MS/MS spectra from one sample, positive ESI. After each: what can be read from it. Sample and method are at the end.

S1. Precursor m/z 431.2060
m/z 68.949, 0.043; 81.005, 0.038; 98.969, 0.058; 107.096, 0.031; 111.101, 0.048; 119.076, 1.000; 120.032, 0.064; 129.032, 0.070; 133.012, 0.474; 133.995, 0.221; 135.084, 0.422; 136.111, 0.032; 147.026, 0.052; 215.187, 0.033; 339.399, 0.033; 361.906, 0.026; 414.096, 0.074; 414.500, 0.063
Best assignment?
Composition C24H31O7+; not identified further. A better scan would help confirm this. Some main peaks are unassigned, so the spectrum may be mixed. It comes off at 673 s.

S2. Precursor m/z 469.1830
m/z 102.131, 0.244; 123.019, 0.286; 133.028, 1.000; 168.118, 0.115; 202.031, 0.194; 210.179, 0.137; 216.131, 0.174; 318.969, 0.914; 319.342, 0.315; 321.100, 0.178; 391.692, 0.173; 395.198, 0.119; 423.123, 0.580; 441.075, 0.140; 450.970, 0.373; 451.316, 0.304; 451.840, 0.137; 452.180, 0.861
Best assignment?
Tentative composition C24H30NaO8+. It comes off at 669 s.

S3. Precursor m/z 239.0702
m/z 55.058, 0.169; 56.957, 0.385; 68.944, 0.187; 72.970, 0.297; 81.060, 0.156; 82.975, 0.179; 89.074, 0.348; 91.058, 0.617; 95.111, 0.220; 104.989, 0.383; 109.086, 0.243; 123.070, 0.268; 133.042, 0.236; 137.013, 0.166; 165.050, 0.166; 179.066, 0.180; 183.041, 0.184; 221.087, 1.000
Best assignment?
Unassigned. It comes off at 667 s.

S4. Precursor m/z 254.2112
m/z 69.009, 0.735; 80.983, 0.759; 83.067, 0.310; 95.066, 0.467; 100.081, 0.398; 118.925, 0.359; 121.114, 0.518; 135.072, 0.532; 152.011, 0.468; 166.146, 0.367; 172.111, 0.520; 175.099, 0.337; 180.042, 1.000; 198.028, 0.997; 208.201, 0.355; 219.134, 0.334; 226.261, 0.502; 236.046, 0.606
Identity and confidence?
Tentative composition C15H28NO2+. It comes off at 669 s.

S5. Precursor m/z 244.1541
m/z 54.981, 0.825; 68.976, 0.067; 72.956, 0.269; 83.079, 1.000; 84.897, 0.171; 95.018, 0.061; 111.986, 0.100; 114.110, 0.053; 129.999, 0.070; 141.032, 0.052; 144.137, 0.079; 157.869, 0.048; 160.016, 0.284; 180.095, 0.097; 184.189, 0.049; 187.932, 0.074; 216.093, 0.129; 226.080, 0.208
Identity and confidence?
Tentative composition C12H22NO4+. A better scan would help confirm this. Some main peaks are unassigned, so the spectrum may be mixed. It comes off at 673 s.

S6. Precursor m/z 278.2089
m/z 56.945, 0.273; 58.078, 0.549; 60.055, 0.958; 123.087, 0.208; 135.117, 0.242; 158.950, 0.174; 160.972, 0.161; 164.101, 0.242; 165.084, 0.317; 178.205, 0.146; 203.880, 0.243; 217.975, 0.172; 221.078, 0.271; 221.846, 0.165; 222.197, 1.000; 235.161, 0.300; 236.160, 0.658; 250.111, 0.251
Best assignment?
Tentative composition C15H29NNaO2+. This ion alone may not settle the call. It comes off at 672 s.

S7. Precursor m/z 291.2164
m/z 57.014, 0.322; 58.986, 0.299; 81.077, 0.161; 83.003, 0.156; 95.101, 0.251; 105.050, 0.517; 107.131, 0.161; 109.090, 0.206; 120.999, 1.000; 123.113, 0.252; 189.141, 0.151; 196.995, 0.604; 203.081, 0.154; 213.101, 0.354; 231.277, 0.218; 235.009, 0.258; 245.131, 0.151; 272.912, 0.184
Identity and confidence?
Unknown. It comes off at 668 s.

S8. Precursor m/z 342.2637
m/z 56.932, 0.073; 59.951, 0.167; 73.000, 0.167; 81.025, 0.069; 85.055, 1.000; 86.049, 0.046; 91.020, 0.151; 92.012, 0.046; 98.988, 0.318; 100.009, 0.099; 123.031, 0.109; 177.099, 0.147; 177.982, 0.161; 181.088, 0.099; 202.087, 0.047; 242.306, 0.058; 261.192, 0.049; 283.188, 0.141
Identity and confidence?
Composition C19H36NO4+; not identified further. A better scan would help confirm this. Some main peaks are unassigned, so the spectrum may be mixed. It comes off at 674 s.

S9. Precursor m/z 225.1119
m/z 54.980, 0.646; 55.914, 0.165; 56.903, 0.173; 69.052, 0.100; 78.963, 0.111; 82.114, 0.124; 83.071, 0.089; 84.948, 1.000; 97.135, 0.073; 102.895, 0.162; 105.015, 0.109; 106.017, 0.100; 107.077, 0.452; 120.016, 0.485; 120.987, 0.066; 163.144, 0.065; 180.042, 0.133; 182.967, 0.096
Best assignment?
Composition C12H17O4+; not identified further. A better scan would help confirm this. Some main peaks are unassigned, so the spectrum may be mixed. It comes off at 674 s.

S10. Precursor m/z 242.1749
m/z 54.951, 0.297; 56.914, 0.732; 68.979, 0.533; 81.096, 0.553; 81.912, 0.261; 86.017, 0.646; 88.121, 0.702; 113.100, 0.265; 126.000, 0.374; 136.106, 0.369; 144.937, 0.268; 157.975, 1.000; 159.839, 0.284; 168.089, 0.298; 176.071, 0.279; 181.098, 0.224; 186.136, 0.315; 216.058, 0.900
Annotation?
No confident match or formula. It comes off at 669 s.

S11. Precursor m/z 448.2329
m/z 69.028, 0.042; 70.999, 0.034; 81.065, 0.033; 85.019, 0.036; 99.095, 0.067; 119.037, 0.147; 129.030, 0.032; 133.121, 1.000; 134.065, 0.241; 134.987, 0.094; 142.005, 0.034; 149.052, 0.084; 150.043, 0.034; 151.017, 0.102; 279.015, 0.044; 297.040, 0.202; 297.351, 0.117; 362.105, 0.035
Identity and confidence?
C24H34NO7+; most likely C24H30O7 as [M+NH4]+. No structure assigned. A better scan would help confirm this. It comes off at 672 s.
Peak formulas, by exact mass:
- 133.121 C7H17O2+

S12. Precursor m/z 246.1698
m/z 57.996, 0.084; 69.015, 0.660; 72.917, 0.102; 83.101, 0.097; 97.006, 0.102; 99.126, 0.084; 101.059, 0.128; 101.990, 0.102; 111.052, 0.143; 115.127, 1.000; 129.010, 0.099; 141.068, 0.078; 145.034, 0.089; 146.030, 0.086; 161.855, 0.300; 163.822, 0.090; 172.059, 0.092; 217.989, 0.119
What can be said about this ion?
Tentative composition C12H24NO4+. Some main peaks are unassigned, so the spectrum may be mixed. It comes off at 672 s.

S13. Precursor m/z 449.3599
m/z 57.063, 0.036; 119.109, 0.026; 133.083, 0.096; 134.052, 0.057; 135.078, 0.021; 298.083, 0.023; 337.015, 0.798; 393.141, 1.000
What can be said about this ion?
Tentative composition C26H50NaO4+. This ion alone may not settle the call. It comes off at 674 s.

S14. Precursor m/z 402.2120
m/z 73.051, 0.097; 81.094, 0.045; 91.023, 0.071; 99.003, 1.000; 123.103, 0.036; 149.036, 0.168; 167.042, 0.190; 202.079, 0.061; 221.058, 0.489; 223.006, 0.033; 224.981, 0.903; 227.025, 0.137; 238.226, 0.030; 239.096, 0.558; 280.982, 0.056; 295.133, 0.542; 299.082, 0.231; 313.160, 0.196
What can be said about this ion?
Likely siloxane background ion. A better scan would help confirm this. It comes off at 668 s.

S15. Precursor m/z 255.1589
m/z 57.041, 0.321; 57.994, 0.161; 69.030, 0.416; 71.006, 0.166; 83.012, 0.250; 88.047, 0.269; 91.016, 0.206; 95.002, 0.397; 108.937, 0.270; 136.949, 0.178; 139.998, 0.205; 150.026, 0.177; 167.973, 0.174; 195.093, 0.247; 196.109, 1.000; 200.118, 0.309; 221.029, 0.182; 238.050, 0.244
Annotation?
Tentative composition C14H23O4+. This ion alone may not settle the call. Some main peaks are unassigned, so the spectrum may be mixed. It comes off at 667 s.

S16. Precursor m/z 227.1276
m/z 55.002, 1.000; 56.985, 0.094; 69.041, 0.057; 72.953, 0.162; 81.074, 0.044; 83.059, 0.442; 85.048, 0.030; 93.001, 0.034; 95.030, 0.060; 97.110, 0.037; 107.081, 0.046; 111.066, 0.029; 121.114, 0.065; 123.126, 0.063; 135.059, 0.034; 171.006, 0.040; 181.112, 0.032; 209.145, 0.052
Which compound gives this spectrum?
Composition C12H19O4+; not identified further. A better scan would help confirm this. Some main peaks are unassigned, so the spectrum may be mixed. It comes off at 668 s.

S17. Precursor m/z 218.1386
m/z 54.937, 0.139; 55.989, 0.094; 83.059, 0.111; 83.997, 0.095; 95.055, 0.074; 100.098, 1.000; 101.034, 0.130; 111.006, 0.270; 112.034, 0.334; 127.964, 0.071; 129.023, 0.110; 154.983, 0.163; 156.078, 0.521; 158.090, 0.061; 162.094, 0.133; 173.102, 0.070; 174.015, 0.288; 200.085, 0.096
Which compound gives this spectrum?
Tentative composition C10H20NO4+. It comes off at 667 s.

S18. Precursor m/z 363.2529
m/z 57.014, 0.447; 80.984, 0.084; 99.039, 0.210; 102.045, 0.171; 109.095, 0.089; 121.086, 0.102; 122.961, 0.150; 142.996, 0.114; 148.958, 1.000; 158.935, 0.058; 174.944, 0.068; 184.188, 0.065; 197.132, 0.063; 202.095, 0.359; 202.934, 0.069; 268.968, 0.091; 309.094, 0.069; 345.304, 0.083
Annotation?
Tentative composition C22H35O4+. Some main peaks are unassigned, so the spectrum may be mixed. It comes off at 672 s.

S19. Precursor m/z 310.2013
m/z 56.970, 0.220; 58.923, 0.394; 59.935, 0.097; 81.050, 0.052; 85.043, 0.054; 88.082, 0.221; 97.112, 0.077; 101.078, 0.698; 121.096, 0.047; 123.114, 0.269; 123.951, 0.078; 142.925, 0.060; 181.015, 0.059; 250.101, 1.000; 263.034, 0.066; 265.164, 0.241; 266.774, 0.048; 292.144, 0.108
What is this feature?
Tentative composition C17H28NO4+. Some main peaks are unassigned, so the spectrum may be mixed. It comes off at 668 s.

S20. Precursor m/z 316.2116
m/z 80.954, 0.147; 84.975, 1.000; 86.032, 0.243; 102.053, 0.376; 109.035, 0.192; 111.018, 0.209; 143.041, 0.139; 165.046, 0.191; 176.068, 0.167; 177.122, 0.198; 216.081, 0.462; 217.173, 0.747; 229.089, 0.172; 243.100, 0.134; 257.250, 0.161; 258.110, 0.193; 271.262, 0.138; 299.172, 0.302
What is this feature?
Composition C16H30NO5+; not identified further. A better scan would help confirm this. Some main peaks are unassigned, so the spectrum may be mixed. It comes off at 667 s.

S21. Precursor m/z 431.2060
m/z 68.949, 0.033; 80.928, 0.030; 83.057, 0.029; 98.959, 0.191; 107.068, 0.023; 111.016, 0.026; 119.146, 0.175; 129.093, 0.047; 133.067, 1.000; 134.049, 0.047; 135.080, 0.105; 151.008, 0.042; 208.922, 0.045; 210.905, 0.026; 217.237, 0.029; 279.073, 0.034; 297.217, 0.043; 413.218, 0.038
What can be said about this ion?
Composition C24H31O7+; not identified further. A better scan would help confirm this. Some main peaks are unassigned, so the spectrum may be mixed. It comes off at 670 s.

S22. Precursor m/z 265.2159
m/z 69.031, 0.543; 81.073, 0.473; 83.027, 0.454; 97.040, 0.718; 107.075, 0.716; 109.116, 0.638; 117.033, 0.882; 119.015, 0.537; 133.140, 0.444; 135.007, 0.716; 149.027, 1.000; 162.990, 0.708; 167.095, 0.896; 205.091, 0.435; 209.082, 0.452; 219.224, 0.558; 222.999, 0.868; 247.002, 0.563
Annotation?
Unassigned. It comes off at 671 s.

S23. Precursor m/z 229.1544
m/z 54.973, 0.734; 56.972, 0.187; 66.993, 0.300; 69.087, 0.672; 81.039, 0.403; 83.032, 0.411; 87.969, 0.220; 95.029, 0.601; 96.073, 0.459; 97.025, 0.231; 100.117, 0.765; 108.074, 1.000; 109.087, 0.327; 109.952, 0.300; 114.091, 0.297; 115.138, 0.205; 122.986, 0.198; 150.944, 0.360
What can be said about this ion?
Tentative composition C11H21N2O3+. A better scan would help confirm this. Some main peaks are unassigned, so the spectrum may be mixed. It comes off at 668 s.

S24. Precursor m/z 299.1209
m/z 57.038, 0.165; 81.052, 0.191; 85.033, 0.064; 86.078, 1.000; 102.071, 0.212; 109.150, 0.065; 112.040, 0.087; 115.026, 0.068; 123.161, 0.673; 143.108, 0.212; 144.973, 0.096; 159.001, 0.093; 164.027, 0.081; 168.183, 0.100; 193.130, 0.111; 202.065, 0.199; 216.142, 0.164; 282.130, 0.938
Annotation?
Composition C17H19N2OS+; not identified further. A better scan would help confirm this. Some main peaks are unassigned, so the spectrum may be mixed. It comes off at 671 s.

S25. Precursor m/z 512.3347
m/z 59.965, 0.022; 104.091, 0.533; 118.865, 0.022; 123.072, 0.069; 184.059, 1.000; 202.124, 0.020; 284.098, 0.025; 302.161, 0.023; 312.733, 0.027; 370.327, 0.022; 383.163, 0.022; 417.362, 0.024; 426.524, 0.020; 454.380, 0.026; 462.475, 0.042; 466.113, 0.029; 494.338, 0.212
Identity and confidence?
Tentative composition C24H51NO8P+. A better scan would help confirm this. It comes off at 670 s.
Peak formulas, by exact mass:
- 184.059 C8H10NO4+

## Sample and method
Species: Homo sapiens
Instrument: Orbitrap Eclipse
Material: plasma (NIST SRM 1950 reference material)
Method: MS/MS in quadrupole linear ion trap
Title: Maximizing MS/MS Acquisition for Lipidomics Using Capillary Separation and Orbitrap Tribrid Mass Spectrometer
Keywords: lipidomics, nanoLC, tribrid instrument
